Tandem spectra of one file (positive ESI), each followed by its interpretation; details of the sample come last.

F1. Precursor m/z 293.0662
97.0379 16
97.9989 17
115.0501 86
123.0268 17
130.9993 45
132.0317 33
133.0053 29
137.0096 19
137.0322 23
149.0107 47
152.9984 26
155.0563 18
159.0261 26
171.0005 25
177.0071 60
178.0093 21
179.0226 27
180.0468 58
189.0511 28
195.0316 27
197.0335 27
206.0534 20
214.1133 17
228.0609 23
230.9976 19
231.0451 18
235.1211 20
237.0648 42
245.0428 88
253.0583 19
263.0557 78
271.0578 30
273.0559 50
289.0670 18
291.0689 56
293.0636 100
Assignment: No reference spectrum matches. No confident formula. Precursor loses HF to 273.0559, CH2O to 263.0557. RT = 21 s

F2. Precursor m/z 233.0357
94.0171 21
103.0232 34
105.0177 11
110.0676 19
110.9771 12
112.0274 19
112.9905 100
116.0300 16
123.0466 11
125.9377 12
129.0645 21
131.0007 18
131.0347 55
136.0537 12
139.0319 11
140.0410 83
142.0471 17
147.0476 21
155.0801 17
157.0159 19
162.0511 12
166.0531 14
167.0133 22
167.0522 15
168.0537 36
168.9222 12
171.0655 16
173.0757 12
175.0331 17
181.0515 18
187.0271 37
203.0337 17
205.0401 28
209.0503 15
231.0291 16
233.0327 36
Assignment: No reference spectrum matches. No confident formula. Precursor loses CO to 205.0401, CH2O2 to 187.0271. By mass alone: 105.0177 C3H5O4+. RT = 29 s

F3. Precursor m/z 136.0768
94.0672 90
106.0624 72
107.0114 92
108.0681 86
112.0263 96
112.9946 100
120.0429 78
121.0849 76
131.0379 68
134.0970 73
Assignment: Tentative composition C8H10NO+. Possibly formed in the source. Much of the strong signal is not assigned to this ion. RT = 52 s

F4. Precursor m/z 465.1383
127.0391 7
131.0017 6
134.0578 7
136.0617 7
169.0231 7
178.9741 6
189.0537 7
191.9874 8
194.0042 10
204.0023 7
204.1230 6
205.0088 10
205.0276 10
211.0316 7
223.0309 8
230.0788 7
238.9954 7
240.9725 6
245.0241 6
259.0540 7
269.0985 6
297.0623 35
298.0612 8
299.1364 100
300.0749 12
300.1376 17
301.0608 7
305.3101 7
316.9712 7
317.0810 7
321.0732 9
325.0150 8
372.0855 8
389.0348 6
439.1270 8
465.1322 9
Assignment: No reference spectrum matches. Ranked ion formulas (unconfirmed): C17H25N2O13+, score 0.10. RT = 186 s

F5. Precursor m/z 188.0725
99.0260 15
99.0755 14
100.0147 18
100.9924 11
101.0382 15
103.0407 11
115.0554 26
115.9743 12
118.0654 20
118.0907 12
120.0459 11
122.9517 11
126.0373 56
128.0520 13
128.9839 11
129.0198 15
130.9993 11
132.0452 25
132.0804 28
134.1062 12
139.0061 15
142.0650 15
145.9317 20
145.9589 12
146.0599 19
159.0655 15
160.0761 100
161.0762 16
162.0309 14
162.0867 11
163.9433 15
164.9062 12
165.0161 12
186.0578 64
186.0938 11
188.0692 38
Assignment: Tentative composition C11H10NO2+. Much of the strong signal is not assigned to this ion. RT = 221 s

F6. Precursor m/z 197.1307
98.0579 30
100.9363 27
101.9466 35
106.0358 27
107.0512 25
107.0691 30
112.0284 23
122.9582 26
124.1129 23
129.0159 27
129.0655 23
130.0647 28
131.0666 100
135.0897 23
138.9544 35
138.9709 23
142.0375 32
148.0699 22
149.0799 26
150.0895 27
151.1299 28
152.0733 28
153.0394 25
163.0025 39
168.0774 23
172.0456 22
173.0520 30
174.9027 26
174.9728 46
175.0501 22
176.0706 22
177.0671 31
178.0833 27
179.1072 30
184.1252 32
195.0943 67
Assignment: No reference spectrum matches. No confident formula. Precursor loses C2H7N to 152.0733, C5H8 to 129.0655. By mass alone: 124.1129 C8H14N+. RT = 244 s

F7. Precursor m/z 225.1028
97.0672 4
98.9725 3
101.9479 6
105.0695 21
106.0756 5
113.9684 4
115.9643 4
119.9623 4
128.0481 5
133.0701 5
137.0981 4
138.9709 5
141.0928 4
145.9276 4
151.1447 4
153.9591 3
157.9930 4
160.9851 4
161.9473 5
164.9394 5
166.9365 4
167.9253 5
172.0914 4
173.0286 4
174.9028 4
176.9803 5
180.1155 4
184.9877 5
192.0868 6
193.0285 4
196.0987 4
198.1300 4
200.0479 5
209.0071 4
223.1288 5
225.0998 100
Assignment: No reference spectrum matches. Ranked ion formulas (unconfirmed): C14H13N2O+, score 0.11. RT = 260 s

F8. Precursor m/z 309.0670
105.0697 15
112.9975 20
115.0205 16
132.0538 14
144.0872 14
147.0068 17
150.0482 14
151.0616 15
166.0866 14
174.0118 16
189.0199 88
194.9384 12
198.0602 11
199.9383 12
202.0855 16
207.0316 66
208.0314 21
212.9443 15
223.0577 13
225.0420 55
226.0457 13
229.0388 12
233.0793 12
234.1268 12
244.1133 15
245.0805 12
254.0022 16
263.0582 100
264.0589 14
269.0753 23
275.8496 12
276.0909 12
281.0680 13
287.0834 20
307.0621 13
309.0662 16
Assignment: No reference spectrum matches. No confident formula. Precursor loses CO to 281.0680, CH2O2 to 263.0582. RT = 273 s

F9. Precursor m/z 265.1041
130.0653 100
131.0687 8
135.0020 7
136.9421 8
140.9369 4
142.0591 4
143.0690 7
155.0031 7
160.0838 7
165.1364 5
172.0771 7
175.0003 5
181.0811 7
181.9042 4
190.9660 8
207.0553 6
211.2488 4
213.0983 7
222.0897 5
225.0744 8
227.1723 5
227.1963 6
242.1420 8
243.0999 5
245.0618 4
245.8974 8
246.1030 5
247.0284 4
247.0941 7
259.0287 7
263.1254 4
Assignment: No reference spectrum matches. Ranked ion formulas (unconfirmed): C9H17N2O7+, score 0.42. RT = 285 s

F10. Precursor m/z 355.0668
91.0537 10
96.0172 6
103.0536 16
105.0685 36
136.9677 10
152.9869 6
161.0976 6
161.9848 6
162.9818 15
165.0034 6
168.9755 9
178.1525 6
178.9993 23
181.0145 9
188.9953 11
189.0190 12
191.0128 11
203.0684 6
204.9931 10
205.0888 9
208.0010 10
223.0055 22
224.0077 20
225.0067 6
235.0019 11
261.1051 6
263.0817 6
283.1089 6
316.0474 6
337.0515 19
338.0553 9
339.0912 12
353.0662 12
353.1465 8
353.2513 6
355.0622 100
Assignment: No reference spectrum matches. No confident formula. Precursor loses H2O to 337.0515. By mass alone: 96.0172 C3H2N3O+. RT = 291 s

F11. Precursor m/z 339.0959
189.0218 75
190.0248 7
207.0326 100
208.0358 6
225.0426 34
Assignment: Reads as siloxane background ion. RT = 292 s

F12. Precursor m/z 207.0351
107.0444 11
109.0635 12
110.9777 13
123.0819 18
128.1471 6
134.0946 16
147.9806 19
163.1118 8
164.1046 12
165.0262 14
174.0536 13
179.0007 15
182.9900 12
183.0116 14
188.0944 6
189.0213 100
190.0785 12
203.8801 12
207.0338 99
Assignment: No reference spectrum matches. Ranked ion formulas (unconfirmed): C7H11O5S+, score 0.12. RT = 293 s

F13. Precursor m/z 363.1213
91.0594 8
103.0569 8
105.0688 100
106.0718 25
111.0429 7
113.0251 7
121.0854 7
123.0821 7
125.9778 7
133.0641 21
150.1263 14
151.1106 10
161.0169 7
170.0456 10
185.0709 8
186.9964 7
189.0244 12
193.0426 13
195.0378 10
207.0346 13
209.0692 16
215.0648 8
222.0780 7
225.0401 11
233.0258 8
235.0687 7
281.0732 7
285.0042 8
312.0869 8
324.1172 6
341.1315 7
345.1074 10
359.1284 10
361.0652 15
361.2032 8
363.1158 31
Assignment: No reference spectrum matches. No confident formula. By mass alone: 123.0821 C8H11O+, 121.0854 C5H13O3+. RT = 299 s

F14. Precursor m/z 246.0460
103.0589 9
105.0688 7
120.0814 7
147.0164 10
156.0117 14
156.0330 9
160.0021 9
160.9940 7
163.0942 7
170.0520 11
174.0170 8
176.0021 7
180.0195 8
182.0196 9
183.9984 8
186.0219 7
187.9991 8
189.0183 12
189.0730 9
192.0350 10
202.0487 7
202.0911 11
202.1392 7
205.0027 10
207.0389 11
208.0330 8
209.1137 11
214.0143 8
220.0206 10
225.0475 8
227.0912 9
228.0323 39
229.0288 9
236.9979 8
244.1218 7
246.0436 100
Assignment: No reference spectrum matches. No confident formula. Precursor loses H2O to 228.0323, C2H4O2 to 186.0219. RT = 304 s

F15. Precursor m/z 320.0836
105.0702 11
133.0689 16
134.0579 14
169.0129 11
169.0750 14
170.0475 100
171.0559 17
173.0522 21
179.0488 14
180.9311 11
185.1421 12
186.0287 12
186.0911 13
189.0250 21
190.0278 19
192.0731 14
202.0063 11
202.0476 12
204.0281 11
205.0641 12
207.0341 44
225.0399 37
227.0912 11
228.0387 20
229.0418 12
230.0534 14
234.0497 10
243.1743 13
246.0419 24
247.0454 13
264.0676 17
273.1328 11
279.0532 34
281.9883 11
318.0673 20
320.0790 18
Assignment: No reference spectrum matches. No confident formula. RT = 310 s

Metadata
Species: Actinomyces meyeri
Instrument: maXis
Material: biofilm extract
Title: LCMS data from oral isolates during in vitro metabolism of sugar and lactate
